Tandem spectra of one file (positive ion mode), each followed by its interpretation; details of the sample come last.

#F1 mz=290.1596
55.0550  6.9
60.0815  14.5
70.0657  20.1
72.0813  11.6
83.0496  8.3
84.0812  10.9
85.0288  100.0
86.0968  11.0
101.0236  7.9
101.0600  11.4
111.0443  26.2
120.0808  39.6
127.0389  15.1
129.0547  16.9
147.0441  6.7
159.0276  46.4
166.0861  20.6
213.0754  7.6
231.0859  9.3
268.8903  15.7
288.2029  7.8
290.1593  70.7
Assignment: Tentatively the lipid CAR 6:1;O2 (C13H23NO6, [M+H]+). Elutes at 0.6 min.
Fragment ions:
  290.1593 precursor
  231.0859 C10H15O6+ (loss of C3H9N)
  213.0754 C10H13O5+ (loss of C3H11NO)
  147.0441 C9H7O2+
  129.0547 C6H9O3+
  127.0389 C6H7O3+
  120.0808 C8H10N+
  111.0443 C6H7O2+
  101.0600 C5H9O2+
  101.0236 C4H5O3+
  86.0968 C5H12N+
  85.0288 C4H5O2+
  84.0812 C5H10N+
  83.0496 C5H7O+
  72.0813 C4H10N+
  70.0657 C4H8N+
  60.0815 C3H10N+
  55.0550 C4H7+

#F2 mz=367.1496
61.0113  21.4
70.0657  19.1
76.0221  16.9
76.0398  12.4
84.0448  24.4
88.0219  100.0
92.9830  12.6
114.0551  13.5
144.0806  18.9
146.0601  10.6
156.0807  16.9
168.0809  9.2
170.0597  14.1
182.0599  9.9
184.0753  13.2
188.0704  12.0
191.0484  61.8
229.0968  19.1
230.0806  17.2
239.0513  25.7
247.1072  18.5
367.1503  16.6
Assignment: Tentative composition C17H23N2O7+. This scan alone may not settle the call. Elutes at 0.6 min.

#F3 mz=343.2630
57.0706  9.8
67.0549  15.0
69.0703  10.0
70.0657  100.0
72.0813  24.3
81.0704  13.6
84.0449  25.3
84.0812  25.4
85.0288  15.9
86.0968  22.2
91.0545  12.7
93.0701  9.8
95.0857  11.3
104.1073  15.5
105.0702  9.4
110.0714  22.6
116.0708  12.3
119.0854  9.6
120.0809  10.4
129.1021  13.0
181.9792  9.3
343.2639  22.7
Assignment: Small ions: 120.0809 C8H10N+, 119.0854 C9H11+, 116.0708 C5H10NO2+, 110.0714 C5H8N3+, 105.0702 C8H9+, 104.1073 C5H14NO+, 95.0857 C7H11+, 93.0701 C7H9+, 91.0545 C7H7+, 86.0968 C5H12N+, 85.0288 C4H5O2+, 84.0812 C5H10N+, 84.0449 C4H6NO+, 81.0704 C6H9+, 72.0813 C4H10N+, 70.0657 C4H8N+, 69.0703 C5H9+, 67.0549 C5H7+, 57.0706 C4H9+. Elutes at 0.6 min.

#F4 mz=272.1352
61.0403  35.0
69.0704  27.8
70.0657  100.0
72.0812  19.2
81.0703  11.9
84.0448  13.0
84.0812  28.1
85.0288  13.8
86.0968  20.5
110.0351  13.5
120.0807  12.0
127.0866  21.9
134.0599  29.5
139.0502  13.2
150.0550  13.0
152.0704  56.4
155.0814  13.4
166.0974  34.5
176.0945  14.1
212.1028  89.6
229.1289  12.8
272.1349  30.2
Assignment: Tentative composition C10H18N5O4+. Another ion of the same compound would help confirm this. Elutes at 0.6 min.
Fragment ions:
  272.1349 precursor
  229.1289 C9H17N4O3+ (loss of HNCO)
  212.1028 C9H14N3O3+ (loss of CH4N2O)
  166.0974 C8H12N3O+
  155.0814 C7H11N2O2+
  152.0704 C8H10NO2+
  150.0550 C8H8NO2+
  139.0502 C6H7N2O2+
  134.0599 C8H8NO+
  127.0866 C6H11N2O+
  120.0807 C8H10N+
  110.0351 C4H4N3O+
  86.0968 C5H12N+
  85.0288 C4H5O2+
  84.0812 C5H10N+
  84.0448 C4H6NO+
  81.0703 C6H9+
  72.0812 C4H10N+
  70.0657 C4H8N+
  69.0704 C5H9+

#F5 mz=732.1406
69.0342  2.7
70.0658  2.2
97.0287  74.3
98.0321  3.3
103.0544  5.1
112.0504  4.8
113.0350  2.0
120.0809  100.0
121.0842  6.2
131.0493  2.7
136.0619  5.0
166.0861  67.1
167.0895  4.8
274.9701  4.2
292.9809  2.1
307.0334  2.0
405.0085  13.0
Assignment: Small ions: 120.0809 C8H10N+, 103.0544 C8H7+, 97.0287 C5H5O2+. Elutes at 0.6 min.

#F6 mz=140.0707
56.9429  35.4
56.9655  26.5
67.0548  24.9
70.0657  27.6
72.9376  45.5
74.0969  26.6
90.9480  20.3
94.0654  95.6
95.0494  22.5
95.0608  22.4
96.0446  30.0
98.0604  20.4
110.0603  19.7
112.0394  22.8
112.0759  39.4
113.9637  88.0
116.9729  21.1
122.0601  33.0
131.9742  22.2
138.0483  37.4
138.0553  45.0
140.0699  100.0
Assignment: Tentative composition C7H10NO2+. Elutes at 0.6 min.
Fragment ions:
  140.0699 precursor
  122.0601 C7H8NO+ (loss of H2O)
  112.0759 C6H10NO+ (loss of CO)
  112.0394 C5H6NO2+ (loss of C2H4)
  110.0603 C6H8NO+ (loss of CH2O)
  98.0604 C5H8NO+ (loss of C2H2O)
  96.0446 C5H6NO+ (loss of C2H4O)
  95.0494 C6H7O+ (loss of CH3NO)
  94.0654 C6H8N+ (loss of CH2O2)
  70.0657 C4H8N+ (loss of C3H2O2)
  67.0548 C5H7+ (loss of C2H3NO2)

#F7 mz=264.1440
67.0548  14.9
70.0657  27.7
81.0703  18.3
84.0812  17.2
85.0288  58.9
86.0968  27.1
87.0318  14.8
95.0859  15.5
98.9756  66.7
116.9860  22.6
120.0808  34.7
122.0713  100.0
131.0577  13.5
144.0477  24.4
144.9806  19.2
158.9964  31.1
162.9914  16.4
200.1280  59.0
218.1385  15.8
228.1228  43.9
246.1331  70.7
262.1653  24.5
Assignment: Tentative composition C11H22NO6+. Elutes at 0.6 min.
Fragment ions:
  246.1331 C11H20NO5+ (loss of H2O)
  228.1228 C11H18NO4+ (loss of 2 H2O)
  218.1385 C10H20NO4+ (loss of CH2O2)
  200.1280 C10H18NO3+ (loss of CH2O2 + H2O)
  120.0808 C8H10N+
  95.0859 C7H11+
  86.0968 C5H12N+
  85.0288 C4H5O2+
  84.0812 C5H10N+
  81.0703 C6H9+
  70.0657 C4H8N+
  67.0548 C5H7+

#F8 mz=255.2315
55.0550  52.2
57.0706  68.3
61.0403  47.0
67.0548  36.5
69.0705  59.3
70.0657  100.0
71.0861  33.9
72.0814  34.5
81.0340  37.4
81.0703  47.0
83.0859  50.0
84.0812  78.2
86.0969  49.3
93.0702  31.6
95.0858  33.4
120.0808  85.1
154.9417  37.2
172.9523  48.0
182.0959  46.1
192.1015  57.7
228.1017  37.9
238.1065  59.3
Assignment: Small ions: 95.0858 C7H11+, 83.0859 C6H11+, 81.0703 C6H9+, 71.0861 C5H11+, 69.0705 C5H9+, 67.0548 C5H7+, 57.0706 C4H9+, 55.0550 C4H7+. Elutes at 0.6 min.

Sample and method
Sample origin: Mus musculus
Acquired on: Q Exactive Plus
Time: 17 days after infection
Method: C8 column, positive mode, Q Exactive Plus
Material: liver
Treatment: infected, carnitine
Health: acute Chagas disease
Strain: C3H/HeJ
Title: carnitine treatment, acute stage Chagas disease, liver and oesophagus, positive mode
